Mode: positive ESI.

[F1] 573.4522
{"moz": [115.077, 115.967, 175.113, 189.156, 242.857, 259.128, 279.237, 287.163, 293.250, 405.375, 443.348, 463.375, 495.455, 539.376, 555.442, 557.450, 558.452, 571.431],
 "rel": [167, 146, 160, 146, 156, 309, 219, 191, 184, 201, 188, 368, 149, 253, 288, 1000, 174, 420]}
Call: Precursor loses H2O to 555.442. Retention time: 5.6 min.

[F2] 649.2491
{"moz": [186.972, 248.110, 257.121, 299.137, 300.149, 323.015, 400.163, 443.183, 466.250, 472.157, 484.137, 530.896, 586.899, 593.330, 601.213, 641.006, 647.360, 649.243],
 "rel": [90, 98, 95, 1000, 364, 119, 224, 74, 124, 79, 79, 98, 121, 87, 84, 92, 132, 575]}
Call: Ion formula probably C36H38N2NaO8+. This scan alone may not settle the call. Retention time: 3.7 min.
Candidates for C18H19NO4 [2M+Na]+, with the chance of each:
Coumarin 314, CCOC(=O)c1cc2cc3c4c(c2oc1=O)CCCN4CCC3: 30%
none of these: 70%

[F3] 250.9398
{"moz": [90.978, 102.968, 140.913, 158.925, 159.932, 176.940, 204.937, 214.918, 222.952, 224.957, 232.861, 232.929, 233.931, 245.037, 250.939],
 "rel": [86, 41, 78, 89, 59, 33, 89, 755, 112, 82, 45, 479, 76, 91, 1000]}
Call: Reads as inorganic or metal-containing ion. Retention time: 0.2 min.

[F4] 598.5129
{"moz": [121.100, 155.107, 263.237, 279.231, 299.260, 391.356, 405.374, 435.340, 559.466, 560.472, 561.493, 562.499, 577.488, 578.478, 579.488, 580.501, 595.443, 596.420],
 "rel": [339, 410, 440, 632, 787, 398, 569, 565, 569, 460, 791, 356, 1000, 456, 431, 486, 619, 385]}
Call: Ion formula probably C36H69O6+. The selected precursor is its M+1 isotope peak. Retention time: 5.8 min.

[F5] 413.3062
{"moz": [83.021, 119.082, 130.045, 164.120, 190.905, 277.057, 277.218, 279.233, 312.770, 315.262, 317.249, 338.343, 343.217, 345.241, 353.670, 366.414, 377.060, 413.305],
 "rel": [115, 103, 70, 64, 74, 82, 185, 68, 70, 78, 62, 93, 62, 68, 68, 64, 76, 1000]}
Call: Ion formula probably C27H41O3+. This scan alone may not settle the call. Retention time: 5.0 min.

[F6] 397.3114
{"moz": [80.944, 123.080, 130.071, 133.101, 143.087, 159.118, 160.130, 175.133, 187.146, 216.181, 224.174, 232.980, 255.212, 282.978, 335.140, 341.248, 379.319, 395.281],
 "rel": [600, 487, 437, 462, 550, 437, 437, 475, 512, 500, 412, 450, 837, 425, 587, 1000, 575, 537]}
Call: Precursor loses C4H8 to 341.248. By mass alone: 133.101 C10H13+. Retention time: 4.3 min.

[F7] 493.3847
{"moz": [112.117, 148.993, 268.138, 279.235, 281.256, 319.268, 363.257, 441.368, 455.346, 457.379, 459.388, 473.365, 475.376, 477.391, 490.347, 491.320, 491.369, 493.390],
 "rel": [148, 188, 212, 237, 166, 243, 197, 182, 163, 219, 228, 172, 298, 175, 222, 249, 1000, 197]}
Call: Ion formula probably C30H53O5+. This scan alone may not settle the call. Much of the strong signal is not assigned to this ion. Retention time: 5.3 min.

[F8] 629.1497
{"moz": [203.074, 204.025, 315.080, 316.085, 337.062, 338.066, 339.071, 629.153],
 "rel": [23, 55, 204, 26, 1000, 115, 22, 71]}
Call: Tentative formulas, best first: C30H29O15+ (95% of fragment height). Retention time: 0.3 min.

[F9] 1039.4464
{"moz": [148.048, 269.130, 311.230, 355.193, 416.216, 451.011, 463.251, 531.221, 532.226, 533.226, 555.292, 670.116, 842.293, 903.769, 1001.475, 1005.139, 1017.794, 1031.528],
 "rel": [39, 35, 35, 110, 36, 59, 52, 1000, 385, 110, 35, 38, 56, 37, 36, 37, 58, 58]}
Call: Ion formula C52H72NaO20+; adduct and structure open. This ion alone may not settle the call. Much of the strong signal is not assigned to this ion. Retention time: 3.8 min.

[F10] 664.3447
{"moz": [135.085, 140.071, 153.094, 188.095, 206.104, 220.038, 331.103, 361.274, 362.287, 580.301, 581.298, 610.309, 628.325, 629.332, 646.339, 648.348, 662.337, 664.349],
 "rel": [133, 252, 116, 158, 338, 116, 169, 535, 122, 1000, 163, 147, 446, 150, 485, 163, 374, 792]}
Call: Precursor loses 2 H2O to 628.325, 3 H2O to 610.309. By mass alone: 140.071 C7H10NO2+. Retention time: 4.1 min.

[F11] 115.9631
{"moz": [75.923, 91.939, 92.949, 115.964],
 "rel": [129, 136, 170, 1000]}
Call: Reads as inorganic or metal-containing ion. This scan alone may not settle the call. Retention time: 7.5 min.

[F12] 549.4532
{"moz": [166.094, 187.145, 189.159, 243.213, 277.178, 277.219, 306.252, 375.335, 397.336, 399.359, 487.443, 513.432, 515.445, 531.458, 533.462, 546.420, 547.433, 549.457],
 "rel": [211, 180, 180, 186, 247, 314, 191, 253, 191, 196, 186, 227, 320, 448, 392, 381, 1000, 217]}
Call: Precursor loses 2 H2O to 513.432. Retention time: 5.8 min.

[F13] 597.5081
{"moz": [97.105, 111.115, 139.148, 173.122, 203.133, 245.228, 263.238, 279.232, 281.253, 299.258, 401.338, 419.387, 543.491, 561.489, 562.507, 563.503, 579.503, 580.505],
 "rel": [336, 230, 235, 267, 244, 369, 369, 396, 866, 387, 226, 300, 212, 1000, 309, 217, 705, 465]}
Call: Ion formula probably C36H69O6+. Retention time: 6.0 min.

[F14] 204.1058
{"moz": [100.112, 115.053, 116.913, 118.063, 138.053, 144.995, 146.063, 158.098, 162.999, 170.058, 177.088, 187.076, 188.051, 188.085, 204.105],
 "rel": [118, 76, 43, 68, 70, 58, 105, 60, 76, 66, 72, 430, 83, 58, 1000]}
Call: C9H18NO2S+; most likely C9H17NO2S as [M+H]+. No structure assigned. Likely class: Carboxylic acids and derivatives. This scan alone may not settle the call. Retention time: 2.6 min.
Candidates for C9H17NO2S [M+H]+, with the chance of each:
2-pentyl-1,3-thiazolidine-4-carboxylic acid, CCCCCC1NC(C(=O)O)CS1: 23%
2-pentan-2-yl-1,3-thiazolidine-4-carboxylic acid, CCCC(C)C1NC(C(=O)O)CS1: 9%
CC(C)CCC1NC(C(=O)O)CS1 (in silico): 6%
none of these: 62%

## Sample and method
Sample origin: Homo sapiens
Instrument: maXis
Study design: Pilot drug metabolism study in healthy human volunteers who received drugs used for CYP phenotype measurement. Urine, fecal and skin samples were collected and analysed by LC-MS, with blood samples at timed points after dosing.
Title: DrugMetabolism
